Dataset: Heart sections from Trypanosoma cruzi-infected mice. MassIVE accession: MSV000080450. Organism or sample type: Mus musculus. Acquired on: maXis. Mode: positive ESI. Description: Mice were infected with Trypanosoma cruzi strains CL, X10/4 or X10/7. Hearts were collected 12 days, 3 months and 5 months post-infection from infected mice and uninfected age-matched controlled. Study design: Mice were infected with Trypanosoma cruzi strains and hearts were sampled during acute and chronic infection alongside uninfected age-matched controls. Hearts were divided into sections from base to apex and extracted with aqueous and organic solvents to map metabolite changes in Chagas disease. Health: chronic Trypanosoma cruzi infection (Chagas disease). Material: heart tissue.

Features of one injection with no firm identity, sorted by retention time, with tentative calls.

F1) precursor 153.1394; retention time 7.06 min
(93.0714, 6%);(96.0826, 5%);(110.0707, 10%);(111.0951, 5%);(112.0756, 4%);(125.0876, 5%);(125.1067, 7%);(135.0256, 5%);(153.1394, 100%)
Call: The ion is C9H17N2+.

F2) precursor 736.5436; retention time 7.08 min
(75.1002, 4%);(86.0968, 23%) = C5H12N+;(87.0987, 3%);(125.0005, 17%);(184.0743, 100%) = C5H15NO4P+;(185.0771, 4%);(439.2101, 2%);(495.2660, 3%);(732.8288, 4%);(734.5719, 3%)
Call: Tentatively the lipid PC 31:0;O (C39H78NO9P, [M+H]+).

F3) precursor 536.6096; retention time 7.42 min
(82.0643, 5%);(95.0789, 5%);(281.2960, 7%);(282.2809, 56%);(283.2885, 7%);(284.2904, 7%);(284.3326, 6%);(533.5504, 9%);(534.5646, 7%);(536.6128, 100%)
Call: Tentative composition C37H78N+. A better scan would help confirm this.

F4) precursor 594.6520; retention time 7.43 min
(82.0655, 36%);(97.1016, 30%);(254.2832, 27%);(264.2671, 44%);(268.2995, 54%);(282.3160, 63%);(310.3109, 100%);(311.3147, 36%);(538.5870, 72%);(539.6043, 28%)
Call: The ion is C40H84NO+.

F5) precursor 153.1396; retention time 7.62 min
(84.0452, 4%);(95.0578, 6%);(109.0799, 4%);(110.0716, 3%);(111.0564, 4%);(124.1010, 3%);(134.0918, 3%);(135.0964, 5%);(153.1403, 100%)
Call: The ion is C9H17N2+. A better scan would help confirm this.

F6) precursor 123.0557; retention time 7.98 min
(78.0331, 14%) = C5H4N+ (CH3NO lost);(79.0508, 5%);(80.0495, 100%) = C5H6N+ (HNCO lost);(82.0620, 5%);(83.0601, 46%);(84.0452, 6%) = C4H6NO+ (C2HN lost);(95.0608, 6%) = C5H7N2+ (CO lost);(96.0448, 25%) = C5H6NO+ (HCN lost);(108.0724, 6%);(123.0562, 65%) = precursor
Call: Likely Nicotinamide, NC(=O)c1cccnc1 (C6H6N2O, [M+H]+). Class: Pyridines and derivatives.
Structure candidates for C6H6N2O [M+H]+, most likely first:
  Nicotinamide, NC(=O)c1cccnc1 (0.84)
  none of these (0.16)

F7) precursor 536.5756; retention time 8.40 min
(79.0531, 4%) = C6H7+;(85.1020, 3%) = C6H13+;(88.0768, 11%) = C4H10NO+;(102.0924, 11%) = C5H12NO+;(282.2785, 12%) = C18H36NO+;(282.3176, 7%) = C19H40N+;(284.2947, 38%) = C18H38NO+;(285.2997, 14%);(534.5668, 9%);(536.5765, 100%) = precursor
Call: C36H74NO+; most likely C36H73NO as [M+H]+. No structure assigned.
Structure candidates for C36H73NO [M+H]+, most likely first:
  N-octadecyloctadecanamide, CCCCCCCCCCCCCCCCCCNC(=O)CCCCCCCCCCCCCCCCC (0.48)
  16-methyl-N-(16-methylheptadecyl)heptadecanamide, CC(C)CCCCCCCCCCCCCCCNC(=O)CCCCCCCCCCCCCCC(C)C (0.03)
  none of these (0.49)

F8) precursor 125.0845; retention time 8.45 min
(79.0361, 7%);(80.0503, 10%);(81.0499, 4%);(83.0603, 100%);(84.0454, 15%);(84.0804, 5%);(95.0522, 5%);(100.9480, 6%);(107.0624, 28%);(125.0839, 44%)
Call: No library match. Formula: undetermined. Fragments with one fitting formula: 84.0454 C4H6NO+, 80.0503 C5H6N+.
